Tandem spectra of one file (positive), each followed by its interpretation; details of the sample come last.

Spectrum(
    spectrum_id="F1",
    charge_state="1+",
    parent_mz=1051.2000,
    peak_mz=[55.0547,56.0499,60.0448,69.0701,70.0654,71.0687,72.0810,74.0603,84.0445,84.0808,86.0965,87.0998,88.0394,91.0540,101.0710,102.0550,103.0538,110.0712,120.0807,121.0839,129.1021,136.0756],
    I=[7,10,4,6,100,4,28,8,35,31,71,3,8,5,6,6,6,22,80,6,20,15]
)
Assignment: Low-mass fragments fit 136.0756 C8H10NO+, 129.1021 C6H13N2O+, 120.0807 C8H10N+, 110.0712 C5H8N3+, 103.0538 C8H7+, 102.0550 C4H8NO2+, 101.0710 C4H9N2O+, 88.0394 C3H6NO2+, 86.0965 C5H12N+, 84.0808 C5H10N+, 84.0445 C4H6NO+, 74.0603 C3H8NO+, 72.0810 C4H10N+, 70.0654 C4H8N+, 69.0701 C5H9+, 56.0499 C3H6N+, 55.0547 C4H7+. RT 4.5 min.

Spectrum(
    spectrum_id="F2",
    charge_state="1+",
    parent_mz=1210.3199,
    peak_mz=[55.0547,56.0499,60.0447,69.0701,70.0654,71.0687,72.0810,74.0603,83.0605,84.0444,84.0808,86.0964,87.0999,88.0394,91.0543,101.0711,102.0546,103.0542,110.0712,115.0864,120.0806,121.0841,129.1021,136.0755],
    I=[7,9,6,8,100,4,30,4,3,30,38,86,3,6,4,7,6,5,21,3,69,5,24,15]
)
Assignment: Low-mass fragments fit 136.0755 C8H10NO+, 129.1021 C6H13N2O+, 120.0806 C8H10N+, 110.0712 C5H8N3+, 102.0546 C4H8NO2+, 101.0711 C4H9N2O+, 88.0394 C3H6NO2+, 86.0964 C5H12N+, 84.0808 C5H10N+, 84.0444 C4H6NO+, 72.0810 C4H10N+, 70.0654 C4H8N+, 69.0701 C5H9+, 60.0447 C2H6NO+, 56.0499 C3H6N+, 55.0547 C4H7+. RT 4.5 min.

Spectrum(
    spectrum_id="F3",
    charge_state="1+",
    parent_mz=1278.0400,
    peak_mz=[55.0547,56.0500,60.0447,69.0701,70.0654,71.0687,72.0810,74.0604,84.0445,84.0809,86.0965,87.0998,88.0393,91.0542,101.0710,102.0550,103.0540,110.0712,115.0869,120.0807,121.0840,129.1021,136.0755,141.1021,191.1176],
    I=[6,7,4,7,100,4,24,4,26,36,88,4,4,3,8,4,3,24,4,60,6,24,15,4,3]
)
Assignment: Low-mass fragments fit 136.0755 C8H10NO+, 129.1021 C6H13N2O+, 120.0807 C8H10N+, 110.0712 C5H8N3+, 101.0710 C4H9N2O+, 86.0965 C5H12N+, 84.0809 C5H10N+, 84.0445 C4H6NO+, 72.0810 C4H10N+, 70.0654 C4H8N+, 69.0701 C5H9+, 56.0500 C3H6N+, 55.0547 C4H7+. RT 4.5 min.

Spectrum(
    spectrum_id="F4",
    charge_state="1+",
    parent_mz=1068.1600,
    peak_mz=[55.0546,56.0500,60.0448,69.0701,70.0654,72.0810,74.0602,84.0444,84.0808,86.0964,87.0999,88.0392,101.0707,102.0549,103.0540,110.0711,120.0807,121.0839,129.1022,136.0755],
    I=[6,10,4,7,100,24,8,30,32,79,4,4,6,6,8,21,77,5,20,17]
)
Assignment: Low-mass fragments fit 136.0755 C8H10NO+, 129.1022 C6H13N2O+, 120.0807 C8H10N+, 110.0711 C5H8N3+, 103.0540 C8H7+, 102.0549 C4H8NO2+, 101.0707 C4H9N2O+, 86.0964 C5H12N+, 84.0808 C5H10N+, 84.0444 C4H6NO+, 74.0602 C3H8NO+, 72.0810 C4H10N+, 70.0654 C4H8N+, 69.0701 C5H9+, 56.0500 C3H6N+, 55.0546 C4H7+. RT 4.6 min.

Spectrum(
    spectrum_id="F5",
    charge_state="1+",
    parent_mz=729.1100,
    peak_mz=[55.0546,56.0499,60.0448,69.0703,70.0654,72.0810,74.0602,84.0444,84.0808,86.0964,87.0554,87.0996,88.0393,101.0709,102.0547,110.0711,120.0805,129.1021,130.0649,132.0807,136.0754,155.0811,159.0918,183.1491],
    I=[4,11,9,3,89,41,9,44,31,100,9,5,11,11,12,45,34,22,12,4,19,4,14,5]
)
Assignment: Low-mass fragments fit 159.0918 C10H11N2+, 136.0754 C8H10NO+, 130.0649 C9H8N+, 129.1021 C6H13N2O+, 120.0805 C8H10N+, 110.0711 C5H8N3+, 102.0547 C4H8NO2+, 101.0709 C4H9N2O+, 88.0393 C3H6NO2+, 87.0554 C3H7N2O+, 86.0964 C5H12N+, 84.0808 C5H10N+, 84.0444 C4H6NO+, 74.0602 C3H8NO+, 72.0810 C4H10N+, 70.0654 C4H8N+, 60.0448 C2H6NO+, 56.0499 C3H6N+. RT 4.6 min.

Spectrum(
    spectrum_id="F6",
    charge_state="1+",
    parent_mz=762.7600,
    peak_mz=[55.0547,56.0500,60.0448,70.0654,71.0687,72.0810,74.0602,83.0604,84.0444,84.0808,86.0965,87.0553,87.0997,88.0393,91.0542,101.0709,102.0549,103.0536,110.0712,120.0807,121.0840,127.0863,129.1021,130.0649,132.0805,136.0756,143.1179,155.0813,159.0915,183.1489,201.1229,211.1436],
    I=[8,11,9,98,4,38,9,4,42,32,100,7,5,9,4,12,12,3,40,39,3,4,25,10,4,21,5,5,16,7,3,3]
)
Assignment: Low-mass fragments fit 159.0915 C10H11N2+, 136.0756 C8H10NO+, 130.0649 C9H8N+, 129.1021 C6H13N2O+, 120.0807 C8H10N+, 110.0712 C5H8N3+, 102.0549 C4H8NO2+, 101.0709 C4H9N2O+, 88.0393 C3H6NO2+, 87.0553 C3H7N2O+, 86.0965 C5H12N+, 84.0808 C5H10N+, 84.0444 C4H6NO+, 74.0602 C3H8NO+, 72.0810 C4H10N+, 70.0654 C4H8N+, 60.0448 C2H6NO+, 56.0500 C3H6N+, 55.0547 C4H7+. RT 4.7 min.

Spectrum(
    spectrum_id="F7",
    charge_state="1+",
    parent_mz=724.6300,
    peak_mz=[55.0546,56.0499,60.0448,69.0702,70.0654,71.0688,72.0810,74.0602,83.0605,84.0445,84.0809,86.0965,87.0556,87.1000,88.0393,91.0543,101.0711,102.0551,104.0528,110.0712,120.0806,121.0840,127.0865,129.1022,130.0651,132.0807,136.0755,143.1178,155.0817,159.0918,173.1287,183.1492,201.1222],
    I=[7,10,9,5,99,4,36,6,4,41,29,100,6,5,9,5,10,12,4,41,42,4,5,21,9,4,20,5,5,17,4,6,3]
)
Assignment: Low-mass fragments fit 159.0918 C10H11N2+, 155.0817 C7H11N2O2+, 143.1178 C7H15N2O+, 136.0755 C8H10NO+, 130.0651 C9H8N+, 129.1022 C6H13N2O+, 120.0806 C8H10N+, 110.0712 C5H8N3+, 102.0551 C4H8NO2+, 101.0711 C4H9N2O+, 88.0393 C3H6NO2+, 87.0556 C3H7N2O+, 86.0965 C5H12N+, 84.0809 C5H10N+, 84.0445 C4H6NO+, 74.0602 C3H8NO+, 72.0810 C4H10N+, 70.0654 C4H8N+, 60.0448 C2H6NO+, 56.0499 C3H6N+, 55.0546 C4H7+. RT 4.7 min.

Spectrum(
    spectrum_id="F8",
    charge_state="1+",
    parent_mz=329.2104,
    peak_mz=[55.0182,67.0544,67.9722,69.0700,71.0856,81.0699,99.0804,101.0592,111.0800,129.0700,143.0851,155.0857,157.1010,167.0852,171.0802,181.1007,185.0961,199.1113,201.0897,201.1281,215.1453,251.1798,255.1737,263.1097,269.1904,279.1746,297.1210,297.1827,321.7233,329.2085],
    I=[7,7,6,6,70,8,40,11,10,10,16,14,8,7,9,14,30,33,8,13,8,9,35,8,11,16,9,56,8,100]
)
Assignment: Neutral losses: C2H4O2 to 269.1904. Low-mass fragments fit 157.1010 C12H13+, 155.0857 C12H11+, 143.0851 C11H11+, 129.0700 C10H9+, 99.0804 C6H11O+, 81.0699 C6H9+, 71.0856 C5H11+, 69.0700 C5H9+, 67.0544 C5H7+, 55.0182 C3H3O+. RT 4.7 min.

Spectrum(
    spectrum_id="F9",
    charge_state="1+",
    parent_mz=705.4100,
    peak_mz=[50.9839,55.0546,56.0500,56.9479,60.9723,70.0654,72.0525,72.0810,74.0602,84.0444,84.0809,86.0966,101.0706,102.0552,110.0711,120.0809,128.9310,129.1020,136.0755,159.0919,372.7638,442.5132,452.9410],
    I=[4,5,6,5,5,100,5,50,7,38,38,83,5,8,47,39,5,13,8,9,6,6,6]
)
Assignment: Low-mass fragments fit 159.0919 C10H11N2+, 136.0755 C8H10NO+, 129.1020 C6H13N2O+, 120.0809 C8H10N+, 110.0711 C5H8N3+, 102.0552 C4H8NO2+, 101.0706 C4H9N2O+, 86.0966 C5H12N+, 84.0809 C5H10N+, 84.0444 C4H6NO+, 74.0602 C3H8NO+, 72.0810 C4H10N+, 70.0654 C4H8N+, 56.0500 C3H6N+, 55.0546 C4H7+. RT 4.8 min.

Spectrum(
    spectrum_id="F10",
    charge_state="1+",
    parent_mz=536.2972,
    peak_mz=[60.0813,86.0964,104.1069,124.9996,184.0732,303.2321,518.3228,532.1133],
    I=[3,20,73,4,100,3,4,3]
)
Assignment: Low-mass fragments fit 104.1069 C5H14NO+, 86.0964 C5H12N+. RT 4.8 min.

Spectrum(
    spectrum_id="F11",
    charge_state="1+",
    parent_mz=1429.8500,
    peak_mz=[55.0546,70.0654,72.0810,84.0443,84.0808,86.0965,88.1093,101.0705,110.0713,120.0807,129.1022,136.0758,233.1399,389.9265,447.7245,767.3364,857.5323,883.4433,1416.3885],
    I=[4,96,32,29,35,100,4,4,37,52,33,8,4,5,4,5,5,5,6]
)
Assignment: Low-mass fragments fit 136.0758 C8H10NO+, 129.1022 C6H13N2O+, 120.0807 C8H10N+, 110.0713 C5H8N3+, 86.0965 C5H12N+, 84.0808 C5H10N+, 84.0443 C4H6NO+, 72.0810 C4H10N+, 70.0654 C4H8N+. RT 4.9 min.

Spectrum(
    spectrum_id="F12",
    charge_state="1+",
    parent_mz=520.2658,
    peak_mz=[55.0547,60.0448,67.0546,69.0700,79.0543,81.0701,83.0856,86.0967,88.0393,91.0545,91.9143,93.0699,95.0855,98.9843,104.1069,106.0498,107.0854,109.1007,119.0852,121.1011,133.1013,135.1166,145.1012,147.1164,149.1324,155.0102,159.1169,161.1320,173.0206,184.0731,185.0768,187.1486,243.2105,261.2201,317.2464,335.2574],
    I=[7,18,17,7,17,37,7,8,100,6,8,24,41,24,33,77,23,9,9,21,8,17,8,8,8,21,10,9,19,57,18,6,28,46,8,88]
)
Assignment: Probably LPS 18:3, C24H42NO9P, as [M+H]+. RT 4.9 min.
Annotated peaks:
  m/z 55.0547 C4H7+
  m/z 60.0448 C2H6NO+
  m/z 67.0546 C5H7+
  m/z 69.0700 C5H9+
  m/z 79.0543 C6H7+
  m/z 81.0701 C6H9+
  m/z 83.0856 C6H11+
  m/z 86.0967 C5H12N+
  m/z 88.0393 C3H6NO2+
  m/z 91.0545 C7H7+
  m/z 93.0699 C7H9+
  m/z 95.0855 C7H11+
  m/z 98.9843 H4O4P+
  m/z 104.1069 C5H14NO+
  m/z 106.0498 C3H8NO3+
  m/z 107.0854 C8H11+
  m/z 109.1007 C8H13+
  m/z 119.0852 C9H11+
  m/z 121.1011 C9H13+
  m/z 133.1013 C10H13+
  m/z 135.1166 C10H15+
  m/z 145.1012 C11H13+
  m/z 147.1164 C11H15+
  m/z 149.1324 C11H17+
  m/z 155.0102 C3H8O5P+
  m/z 159.1169 C12H15+
  m/z 161.1320 C12H17+
  m/z 173.0206 C3H10O6P+
  m/z 184.0731 C5H15NO4P+
  m/z 187.1486 C14H19+
  m/z 243.2105 C18H27+
  m/z 261.2201 C18H29O+
  m/z 317.2464 C21H33O2+
  m/z 335.2574 C21H35O3+

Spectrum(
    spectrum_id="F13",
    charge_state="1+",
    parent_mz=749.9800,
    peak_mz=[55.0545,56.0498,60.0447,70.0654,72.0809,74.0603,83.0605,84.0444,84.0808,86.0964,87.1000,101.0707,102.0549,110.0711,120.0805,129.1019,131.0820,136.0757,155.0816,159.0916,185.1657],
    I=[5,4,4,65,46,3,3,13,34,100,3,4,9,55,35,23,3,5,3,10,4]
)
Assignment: Low-mass fragments fit 159.0916 C10H11N2+, 136.0757 C8H10NO+, 129.1019 C6H13N2O+, 120.0805 C8H10N+, 110.0711 C5H8N3+, 102.0549 C4H8NO2+, 86.0964 C5H12N+, 84.0808 C5H10N+, 84.0444 C4H6NO+, 72.0809 C4H10N+, 70.0654 C4H8N+. RT 4.9 min.

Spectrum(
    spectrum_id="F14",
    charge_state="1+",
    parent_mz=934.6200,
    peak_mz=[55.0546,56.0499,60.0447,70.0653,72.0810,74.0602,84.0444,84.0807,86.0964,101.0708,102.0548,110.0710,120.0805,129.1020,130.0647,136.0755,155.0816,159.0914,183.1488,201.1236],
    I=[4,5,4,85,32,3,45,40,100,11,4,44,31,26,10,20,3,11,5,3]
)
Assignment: Low-mass fragments fit 159.0914 C10H11N2+, 136.0755 C8H10NO+, 130.0647 C9H8N+, 129.1020 C6H13N2O+, 120.0805 C8H10N+, 110.0710 C5H8N3+, 101.0708 C4H9N2O+, 86.0964 C5H12N+, 84.0807 C5H10N+, 84.0444 C4H6NO+, 72.0810 C4H10N+, 70.0653 C4H8N+. RT 5.0 min.

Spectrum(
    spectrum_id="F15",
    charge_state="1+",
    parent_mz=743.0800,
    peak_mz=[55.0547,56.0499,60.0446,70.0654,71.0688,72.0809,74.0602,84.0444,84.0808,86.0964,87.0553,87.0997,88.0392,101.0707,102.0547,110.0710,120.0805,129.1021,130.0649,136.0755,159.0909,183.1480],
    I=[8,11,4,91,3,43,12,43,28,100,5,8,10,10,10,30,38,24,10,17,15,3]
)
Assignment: Low-mass fragments fit 159.0909 C10H11N2+, 136.0755 C8H10NO+, 130.0649 C9H8N+, 129.1021 C6H13N2O+, 120.0805 C8H10N+, 110.0710 C5H8N3+, 102.0547 C4H8NO2+, 101.0707 C4H9N2O+, 88.0392 C3H6NO2+, 86.0964 C5H12N+, 84.0808 C5H10N+, 84.0444 C4H6NO+, 74.0602 C3H8NO+, 72.0809 C4H10N+, 70.0654 C4H8N+, 56.0499 C3H6N+, 55.0547 C4H7+. RT 5.0 min.

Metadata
Organism or sample type: Mus musculus
Mass spectrometer: Q Exactive
Preparation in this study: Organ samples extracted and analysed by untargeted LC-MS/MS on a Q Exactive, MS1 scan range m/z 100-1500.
Sample: sex: female
Title: ABX 3D Mouse Plates 22-28
